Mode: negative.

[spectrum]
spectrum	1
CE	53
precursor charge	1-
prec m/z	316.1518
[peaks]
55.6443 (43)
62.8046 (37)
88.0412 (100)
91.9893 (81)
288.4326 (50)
The ion is C13H22N3O6-. This scan alone may not settle the call. RT 9.7 min.

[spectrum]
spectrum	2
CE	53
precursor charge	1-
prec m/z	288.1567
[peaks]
64.8908 (24)
88.0412 (100) [C3H6NO2-]
91.9900 (30)
122.9953 (30)
142.8183 (32)
157.1356 (36) [C8H17N2O- (loss of C4H5NO4)]
179.8502 (30)
288.1599 (46) [C12H22N3O5- precursor]
Ion C12H22N3O5-, likely [M-H]- of C12H23N3O5; structure open. This scan alone may not settle the call. RT 9.7 min.

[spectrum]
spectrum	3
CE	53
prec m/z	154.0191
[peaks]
69.0778 (13)
79.9581 (15)
80.9657 (100) [HO3S- (loss of C3H7NO)]
91.9914 (55)
Ion formula probably C3H8NO4S-. RT 9.7 min.

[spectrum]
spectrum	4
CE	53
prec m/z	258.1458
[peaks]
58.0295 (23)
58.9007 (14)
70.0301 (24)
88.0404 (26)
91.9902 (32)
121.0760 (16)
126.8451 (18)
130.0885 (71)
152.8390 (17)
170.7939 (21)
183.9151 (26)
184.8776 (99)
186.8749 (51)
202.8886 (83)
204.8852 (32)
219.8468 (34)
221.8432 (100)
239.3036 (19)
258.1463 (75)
Likely inorganic or metal-containing ion. RT 9.7 min.

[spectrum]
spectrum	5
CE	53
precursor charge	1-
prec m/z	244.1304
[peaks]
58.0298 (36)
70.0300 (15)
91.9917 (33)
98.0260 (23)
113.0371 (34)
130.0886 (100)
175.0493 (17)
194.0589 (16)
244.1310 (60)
The ion is C10H18N3O4-. RT 9.7 min.

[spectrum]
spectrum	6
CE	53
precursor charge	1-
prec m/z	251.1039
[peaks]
73.0409 (100) [C2H5N2O- (loss of C10H10O3)]
91.9887 (34)
91.9938 (24)
164.0734 (18)
251.1046 (51) [C12H15N2O4- precursor]
Ion formula probably C12H15N2O4-. This scan alone may not settle the call. RT 9.7 min.
Chance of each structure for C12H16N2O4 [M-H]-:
  Ser-phe, NC(CO)C(=O)NC(Cc1ccccc1)C(=O)O 10%
  something else 90%

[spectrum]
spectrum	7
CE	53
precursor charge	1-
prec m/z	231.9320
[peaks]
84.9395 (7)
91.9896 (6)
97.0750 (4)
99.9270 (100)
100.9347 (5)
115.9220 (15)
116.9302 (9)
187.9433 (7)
Likely inorganic or metal-containing ion. RT 9.8 min.

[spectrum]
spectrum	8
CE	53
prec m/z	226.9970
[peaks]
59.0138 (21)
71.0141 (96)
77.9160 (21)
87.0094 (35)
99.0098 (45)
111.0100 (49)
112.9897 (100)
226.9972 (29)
Small ions: 71.0141 C3H3O2-, 59.0138 C2H3O2-. No confident formula. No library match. RT 9.8 min.

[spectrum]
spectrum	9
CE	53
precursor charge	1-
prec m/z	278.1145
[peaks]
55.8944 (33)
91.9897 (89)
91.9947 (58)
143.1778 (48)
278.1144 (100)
Ion formula probably C13H16N3O4-. This scan alone may not settle the call. RT 9.8 min.

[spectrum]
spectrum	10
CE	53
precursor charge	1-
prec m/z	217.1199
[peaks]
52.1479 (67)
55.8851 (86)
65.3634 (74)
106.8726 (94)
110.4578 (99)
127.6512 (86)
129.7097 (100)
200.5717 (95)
The ion is C9H17N2O4-. This scan alone may not settle the call. Much of the strong signal is not assigned to this ion. RT 9.8 min.

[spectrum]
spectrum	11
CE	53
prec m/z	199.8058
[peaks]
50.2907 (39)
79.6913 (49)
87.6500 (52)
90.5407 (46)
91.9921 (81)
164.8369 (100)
Likely inorganic or metal-containing ion. This scan alone may not settle the call. RT 9.8 min.

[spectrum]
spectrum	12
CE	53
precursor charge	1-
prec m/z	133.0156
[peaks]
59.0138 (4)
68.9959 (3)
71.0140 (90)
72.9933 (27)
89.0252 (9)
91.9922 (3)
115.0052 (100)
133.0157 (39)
Ion formula probably C5HN4O-. This scan alone may not settle the call. RT 9.8 min.

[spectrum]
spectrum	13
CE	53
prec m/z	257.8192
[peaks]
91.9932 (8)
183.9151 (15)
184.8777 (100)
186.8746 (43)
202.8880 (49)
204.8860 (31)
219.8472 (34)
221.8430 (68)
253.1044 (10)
Likely inorganic or metal-containing ion. RT 9.8 min.

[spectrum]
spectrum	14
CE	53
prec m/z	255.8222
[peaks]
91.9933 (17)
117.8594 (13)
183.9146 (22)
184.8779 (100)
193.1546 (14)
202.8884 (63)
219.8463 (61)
Likely inorganic or metal-containing ion. RT 9.8 min.

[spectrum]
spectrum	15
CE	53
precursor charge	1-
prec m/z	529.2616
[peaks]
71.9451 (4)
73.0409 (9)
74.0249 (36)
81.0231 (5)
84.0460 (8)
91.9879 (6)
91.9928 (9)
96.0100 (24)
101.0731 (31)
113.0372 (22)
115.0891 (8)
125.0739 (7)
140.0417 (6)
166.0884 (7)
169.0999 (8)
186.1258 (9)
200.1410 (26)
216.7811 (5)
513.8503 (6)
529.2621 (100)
Small ions: 84.0460 C4H6NO-, 74.0249 C2H4NO2-, 73.0409 C2H5N2O-. No confident formula. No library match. RT 9.9 min.

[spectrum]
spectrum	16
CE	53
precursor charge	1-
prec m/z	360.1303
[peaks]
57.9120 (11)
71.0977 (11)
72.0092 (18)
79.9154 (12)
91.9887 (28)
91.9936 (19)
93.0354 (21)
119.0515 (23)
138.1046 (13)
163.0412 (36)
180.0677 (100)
Formula candidates: C16H21ClF2N3O2-, score 0.81. If right, neutral C16H22ClF2N3O2, [M-H]-. If C16H21ClF2N3O2-: fragments: 119.0515 C5H8FO2-, 72.0092 C2H2NO2-. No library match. RT 9.9 min.

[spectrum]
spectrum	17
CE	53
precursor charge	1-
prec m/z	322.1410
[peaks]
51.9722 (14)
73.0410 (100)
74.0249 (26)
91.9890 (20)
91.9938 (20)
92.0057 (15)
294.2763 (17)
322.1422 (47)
Small ions: 74.0249 C2H4NO2-, 73.0410 C2H5N2O-. Formula candidates: C15H20N3O5-, score 0.14. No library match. RT 9.9 min.

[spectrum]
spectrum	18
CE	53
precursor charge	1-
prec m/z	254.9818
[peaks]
57.0345 (6) [C3H5O- (loss of C3H2O8S)]
59.0139 (17) [C2H3O2- (loss of C4H4O7S)]
68.9986 (6) [C3HO2- (loss of C3H6O7S)]
71.0140 (24) [C3H3O2- (loss of C3H4O7S)]
72.9935 (14) [C2HO3- (loss of C4H6O6S)]
80.9657 (60) [HO3S- (loss of C6H6O6)]
87.0093 (26) [C3H3O3- (loss of C3H4O6S)]
96.9399 (5)
99.0098 (33) [C4H3O3- (loss of C2H4O6S)]
111.0101 (6)
112.9896 (100)
115.0050 (7)
173.0108 (24)
188.9147 (5)
Ion C6H7O9S-, likely [M-H]- of C6H8O9S; structure open. RT 9.9 min.
Chance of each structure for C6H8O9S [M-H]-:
  ascorbic acid 2-sulfate, O=C1OC(C(O)CO)C(O)=C1OS(=O)(=O)O 21%
  Ascorbic acid 3-sulfate, O=C1OC(C(O)CO)C(OS(=O)(=O)O)=C1O 8%
  O=C1OC(C(O)CO)(S(=O)(=O)O)C(O)=C1O 5%
  something else 66%

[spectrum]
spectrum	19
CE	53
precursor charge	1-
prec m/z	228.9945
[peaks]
68.9959 (100) [CF3- (loss of C3H3F3O4)]
112.9871 (27)
182.9898 (7) [C3HF6O2- (loss of CH2O2)]
Ion formula probably C4H3F6O4-. RT 10.0 min.

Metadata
Sample origin: Mus musculus
Mass spectrometer: Thermo Q Exactive Orbitrap
Treatment: intracerebroventricular leptin
Material: duodenum intestinal content
Dose: 3 µg per mouse
Time: 4 h after injection
This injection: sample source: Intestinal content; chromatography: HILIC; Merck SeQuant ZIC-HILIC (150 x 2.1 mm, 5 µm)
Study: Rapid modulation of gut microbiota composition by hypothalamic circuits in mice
